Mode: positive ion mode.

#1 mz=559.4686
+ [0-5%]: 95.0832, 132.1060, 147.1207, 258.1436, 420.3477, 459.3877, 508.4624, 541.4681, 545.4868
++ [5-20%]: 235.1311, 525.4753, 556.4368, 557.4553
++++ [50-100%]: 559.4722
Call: Tentative composition C36H63O4+. This scan alone may not settle the call. Retention time: 12.9 min.

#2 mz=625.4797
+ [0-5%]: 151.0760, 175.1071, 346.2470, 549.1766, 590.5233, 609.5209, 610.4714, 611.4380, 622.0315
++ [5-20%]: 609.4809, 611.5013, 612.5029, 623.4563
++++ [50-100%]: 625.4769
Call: Ion formula C38H66NaO5+; adduct and structure open. Another ion of the same compound would help confirm this. Retention time: 13.0 min.

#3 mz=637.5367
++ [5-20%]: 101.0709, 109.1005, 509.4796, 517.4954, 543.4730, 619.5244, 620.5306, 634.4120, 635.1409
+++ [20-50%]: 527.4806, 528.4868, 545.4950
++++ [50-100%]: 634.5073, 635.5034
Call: Tentative composition C39H73O6+. This scan alone may not settle the call. Retention time: 13.1 min.

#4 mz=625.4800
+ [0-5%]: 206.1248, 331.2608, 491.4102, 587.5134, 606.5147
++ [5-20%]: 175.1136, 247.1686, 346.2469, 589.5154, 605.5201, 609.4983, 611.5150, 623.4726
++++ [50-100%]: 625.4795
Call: Tentative composition C38H66NaO5+. Another ion of the same compound would help confirm this. Retention time: 13.1 min.

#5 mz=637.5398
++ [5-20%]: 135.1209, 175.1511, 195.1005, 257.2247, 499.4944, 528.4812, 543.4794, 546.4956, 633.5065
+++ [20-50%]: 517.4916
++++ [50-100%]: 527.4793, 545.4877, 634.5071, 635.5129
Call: Tentative composition C39H73O6+. Retention time: 13.1 min.

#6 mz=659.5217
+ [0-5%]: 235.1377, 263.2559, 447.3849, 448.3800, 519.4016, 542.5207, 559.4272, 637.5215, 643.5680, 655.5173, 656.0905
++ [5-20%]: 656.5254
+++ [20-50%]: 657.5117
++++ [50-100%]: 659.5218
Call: Tentative composition C36H71N2O8+. Another ion of the same compound would help confirm this. Retention time: 12.9 min.

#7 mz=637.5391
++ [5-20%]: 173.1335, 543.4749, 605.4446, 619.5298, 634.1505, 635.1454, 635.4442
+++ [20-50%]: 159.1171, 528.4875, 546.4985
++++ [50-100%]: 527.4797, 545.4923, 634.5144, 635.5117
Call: Tentative composition C39H73O6+. Retention time: 13.1 min.

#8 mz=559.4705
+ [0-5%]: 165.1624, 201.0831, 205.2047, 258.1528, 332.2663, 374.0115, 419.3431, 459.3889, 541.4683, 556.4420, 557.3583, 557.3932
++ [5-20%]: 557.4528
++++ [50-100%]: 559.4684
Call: Tentative composition C36H63O4+. This scan alone may not settle the call. Retention time: 12.9 min.

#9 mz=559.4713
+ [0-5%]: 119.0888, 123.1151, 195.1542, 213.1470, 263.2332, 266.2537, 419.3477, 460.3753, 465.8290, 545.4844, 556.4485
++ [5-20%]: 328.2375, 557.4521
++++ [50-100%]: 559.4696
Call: Tentative composition C36H63O4+. This scan alone may not settle the call. Retention time: 12.9 min.

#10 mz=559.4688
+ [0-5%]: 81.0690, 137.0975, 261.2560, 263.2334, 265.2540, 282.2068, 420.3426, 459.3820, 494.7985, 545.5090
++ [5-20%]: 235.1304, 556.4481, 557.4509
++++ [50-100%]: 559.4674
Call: Tentative composition C36H63O4+. This scan alone may not settle the call. Retention time: 13.0 min.

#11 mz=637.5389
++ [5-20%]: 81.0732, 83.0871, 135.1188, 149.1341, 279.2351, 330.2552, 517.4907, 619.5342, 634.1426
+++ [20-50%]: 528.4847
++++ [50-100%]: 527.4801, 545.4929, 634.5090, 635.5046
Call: Tentative composition C39H73O6+. Some main peaks are unassigned, so the spectrum may be mixed. Retention time: 13.0 min.

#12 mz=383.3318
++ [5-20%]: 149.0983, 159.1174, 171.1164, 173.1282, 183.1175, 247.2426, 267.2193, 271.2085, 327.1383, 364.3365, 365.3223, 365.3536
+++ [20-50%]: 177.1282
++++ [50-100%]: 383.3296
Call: Tentative composition C27H43O+. Retention time: 12.8 min.

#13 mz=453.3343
+ [0-5%]: 187.1384, 188.0360, 215.1317
++ [5-20%]: 205.0454
+++ [20-50%]: 187.0374 [C11H7O3+]
++++ [50-100%]: 453.3353 [precursor]
Call: Tentative composition C30H45O3+. This scan alone may not settle the call. Retention time: 12.9 min.

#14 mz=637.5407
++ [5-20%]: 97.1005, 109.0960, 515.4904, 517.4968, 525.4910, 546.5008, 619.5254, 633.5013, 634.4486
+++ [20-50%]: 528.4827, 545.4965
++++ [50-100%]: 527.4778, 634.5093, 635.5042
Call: Tentative composition C39H73O6+. Some main peaks are unassigned, so the spectrum may be mixed. Retention time: 13.0 min.

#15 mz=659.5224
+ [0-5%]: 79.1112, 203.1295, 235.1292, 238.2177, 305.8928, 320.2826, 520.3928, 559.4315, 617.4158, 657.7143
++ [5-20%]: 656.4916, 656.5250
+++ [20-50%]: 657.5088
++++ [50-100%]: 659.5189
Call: Tentative composition C39H72NaO6+. Another ion of the same compound would help confirm this. Retention time: 12.9 min.

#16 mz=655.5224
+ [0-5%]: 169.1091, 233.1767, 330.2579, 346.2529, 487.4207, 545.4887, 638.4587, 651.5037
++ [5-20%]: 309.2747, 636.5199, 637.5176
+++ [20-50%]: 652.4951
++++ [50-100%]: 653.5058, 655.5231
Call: Ion formula C37H71N2O7+; adduct and structure open. This scan alone may not settle the call. Retention time: 13.1 min.

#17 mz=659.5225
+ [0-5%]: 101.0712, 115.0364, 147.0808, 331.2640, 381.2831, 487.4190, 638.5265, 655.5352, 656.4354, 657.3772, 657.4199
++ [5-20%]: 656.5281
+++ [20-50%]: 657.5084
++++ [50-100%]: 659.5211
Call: Tentative composition C39H72NaO6+. Another ion of the same compound would help confirm this. Retention time: 13.1 min.

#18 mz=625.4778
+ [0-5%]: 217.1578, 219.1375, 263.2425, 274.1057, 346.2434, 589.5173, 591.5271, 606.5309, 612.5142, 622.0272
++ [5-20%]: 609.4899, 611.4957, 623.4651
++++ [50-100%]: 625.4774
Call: Tentative composition C38H66NaO5+. Another ion of the same compound would help confirm this. Retention time: 13.1 min.

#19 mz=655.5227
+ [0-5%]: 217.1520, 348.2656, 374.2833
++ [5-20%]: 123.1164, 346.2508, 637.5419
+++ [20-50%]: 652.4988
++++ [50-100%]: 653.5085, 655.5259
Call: Tentative composition C37H71N2O7+. This scan alone may not settle the call. Retention time: 13.1 min.

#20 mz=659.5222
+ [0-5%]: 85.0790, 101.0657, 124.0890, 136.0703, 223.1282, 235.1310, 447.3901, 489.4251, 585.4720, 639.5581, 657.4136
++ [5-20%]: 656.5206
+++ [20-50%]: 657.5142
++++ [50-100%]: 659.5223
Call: Tentative composition C39H72NaO6+. Another ion of the same compound would help confirm this. Retention time: 13.0 min.

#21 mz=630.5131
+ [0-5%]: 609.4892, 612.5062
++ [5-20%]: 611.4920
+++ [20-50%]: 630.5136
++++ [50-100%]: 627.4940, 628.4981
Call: Tentative composition C37H69NNaO5+. Another ion of the same compound would help confirm this. Some main peaks are unassigned, so the spectrum may be mixed. Retention time: 12.9 min.

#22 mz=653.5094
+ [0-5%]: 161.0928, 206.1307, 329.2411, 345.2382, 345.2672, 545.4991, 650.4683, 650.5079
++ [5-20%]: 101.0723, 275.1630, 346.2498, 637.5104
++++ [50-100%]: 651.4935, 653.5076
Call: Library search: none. No formula scored well. Fragments with one fitting formula: 101.0723 C4H9N2O+. Retention time: 13.1 min.

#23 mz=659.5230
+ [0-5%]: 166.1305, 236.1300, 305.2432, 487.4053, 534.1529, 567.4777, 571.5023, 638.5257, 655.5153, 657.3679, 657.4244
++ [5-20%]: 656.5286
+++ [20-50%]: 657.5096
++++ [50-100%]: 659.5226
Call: Tentative composition C39H72NaO6+. Another ion of the same compound would help confirm this. Retention time: 13.1 min.

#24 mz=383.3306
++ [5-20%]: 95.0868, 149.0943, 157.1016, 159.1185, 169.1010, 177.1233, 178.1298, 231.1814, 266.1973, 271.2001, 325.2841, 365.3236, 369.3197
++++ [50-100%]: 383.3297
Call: Tentative composition C27H43O+. Retention time: 12.8 min.

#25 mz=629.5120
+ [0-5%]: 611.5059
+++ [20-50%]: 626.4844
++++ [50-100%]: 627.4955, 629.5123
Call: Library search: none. Ranked ion formulas (unconfirmed): C40H69O5+ (79% of fragment height). Retention time: 13.0 min.

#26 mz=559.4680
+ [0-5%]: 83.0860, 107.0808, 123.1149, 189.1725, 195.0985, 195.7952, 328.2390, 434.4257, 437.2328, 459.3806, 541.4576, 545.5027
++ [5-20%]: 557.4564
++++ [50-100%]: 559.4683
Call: Tentative composition C36H63O4+. This scan alone may not settle the call. Retention time: 12.9 min.

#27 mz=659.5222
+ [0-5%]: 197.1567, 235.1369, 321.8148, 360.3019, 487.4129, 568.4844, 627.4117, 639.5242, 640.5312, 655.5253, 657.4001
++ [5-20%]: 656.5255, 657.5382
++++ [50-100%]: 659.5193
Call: Tentative composition C39H72NaO6+. Another ion of the same compound would help confirm this. Retention time: 13.1 min.

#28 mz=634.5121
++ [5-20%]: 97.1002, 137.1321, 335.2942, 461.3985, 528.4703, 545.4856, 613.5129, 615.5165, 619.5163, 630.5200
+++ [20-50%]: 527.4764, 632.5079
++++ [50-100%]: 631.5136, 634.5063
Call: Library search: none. No formula scored well. Fragments with one fitting formula: 97.1002 C7H13+. Retention time: 13.1 min.

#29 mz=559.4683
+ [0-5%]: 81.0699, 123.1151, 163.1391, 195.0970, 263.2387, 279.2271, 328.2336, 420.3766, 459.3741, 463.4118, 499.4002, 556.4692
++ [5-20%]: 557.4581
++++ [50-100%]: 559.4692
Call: Tentative composition C36H63O4+. This scan alone may not settle the call. Retention time: 12.9 min.

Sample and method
Source: Mus musculus
Acquired on: maXis
Preparation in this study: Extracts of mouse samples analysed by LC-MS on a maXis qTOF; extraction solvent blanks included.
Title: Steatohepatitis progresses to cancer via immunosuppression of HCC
Tags: HCC, NAFLD, NASH
